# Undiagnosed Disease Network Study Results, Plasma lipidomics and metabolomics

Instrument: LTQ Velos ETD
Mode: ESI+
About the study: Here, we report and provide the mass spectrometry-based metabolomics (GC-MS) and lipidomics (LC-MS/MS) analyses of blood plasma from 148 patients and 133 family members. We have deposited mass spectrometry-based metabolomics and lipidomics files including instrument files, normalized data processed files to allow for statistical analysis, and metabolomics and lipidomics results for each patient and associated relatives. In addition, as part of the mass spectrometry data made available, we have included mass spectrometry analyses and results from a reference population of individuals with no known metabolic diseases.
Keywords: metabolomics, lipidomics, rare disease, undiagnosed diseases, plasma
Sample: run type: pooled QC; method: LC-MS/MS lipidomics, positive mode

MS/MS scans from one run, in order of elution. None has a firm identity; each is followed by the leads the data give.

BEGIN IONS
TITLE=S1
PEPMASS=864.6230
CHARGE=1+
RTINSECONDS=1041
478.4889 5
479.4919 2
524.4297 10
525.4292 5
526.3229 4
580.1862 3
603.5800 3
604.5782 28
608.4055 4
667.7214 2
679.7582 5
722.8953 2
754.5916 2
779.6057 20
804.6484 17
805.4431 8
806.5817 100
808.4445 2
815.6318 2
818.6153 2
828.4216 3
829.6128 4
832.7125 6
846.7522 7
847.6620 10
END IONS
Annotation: Tentative composition C46H90NO11S+. This scan alone may not settle the call.
Peak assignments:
  806.5817 = C43H84NO10S+ loss of C3H6O
  524.4297 = C31H58NO5+

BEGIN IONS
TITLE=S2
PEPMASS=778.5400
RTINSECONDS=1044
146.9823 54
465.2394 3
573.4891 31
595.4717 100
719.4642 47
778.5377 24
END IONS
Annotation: Tentative composition C42H78NNaO8P+. Class: Glycerophospholipids.
Peak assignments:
  778.5377 = C42H78NNaO8P+ (precursor)
  719.4642 = C39H69NaO8P+ loss of C3H9N
  146.9823 = C2H5NaO4P+

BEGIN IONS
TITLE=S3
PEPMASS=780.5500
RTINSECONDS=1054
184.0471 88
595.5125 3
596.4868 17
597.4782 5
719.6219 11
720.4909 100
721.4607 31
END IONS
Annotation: Tentative composition C44H79NO8P+. This scan alone may not settle the call.

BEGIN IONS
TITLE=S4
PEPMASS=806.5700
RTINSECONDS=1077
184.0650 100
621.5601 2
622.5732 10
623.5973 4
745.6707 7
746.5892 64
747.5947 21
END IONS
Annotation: C46H81NO8P+; most likely C46H80NO8P as [M+H]+. No structure assigned. Class: Glycerophospholipids.

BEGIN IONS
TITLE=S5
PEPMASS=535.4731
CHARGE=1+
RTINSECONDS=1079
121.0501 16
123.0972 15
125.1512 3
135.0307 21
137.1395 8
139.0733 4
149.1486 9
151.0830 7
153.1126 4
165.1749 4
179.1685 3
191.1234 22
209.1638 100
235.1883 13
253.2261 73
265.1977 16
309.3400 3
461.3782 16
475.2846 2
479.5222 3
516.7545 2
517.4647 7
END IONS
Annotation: Tentative composition C34H63O4+. This scan alone may not settle the call.

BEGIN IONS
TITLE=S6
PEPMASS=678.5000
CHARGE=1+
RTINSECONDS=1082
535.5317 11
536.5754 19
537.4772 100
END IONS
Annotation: Tentatively the lipid PE 31:1 (C36H70NO8P, [M+H]+). The selected precursor is its M+2 isotope peak.

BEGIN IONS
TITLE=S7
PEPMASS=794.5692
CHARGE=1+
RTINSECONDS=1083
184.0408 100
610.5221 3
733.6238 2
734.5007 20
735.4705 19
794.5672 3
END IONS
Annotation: Tentative composition C45H81NO8P+. This scan alone may not settle the call.

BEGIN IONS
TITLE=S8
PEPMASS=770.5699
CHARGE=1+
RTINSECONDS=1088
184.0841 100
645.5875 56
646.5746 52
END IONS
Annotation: Tentative composition C43H81NO8P+.
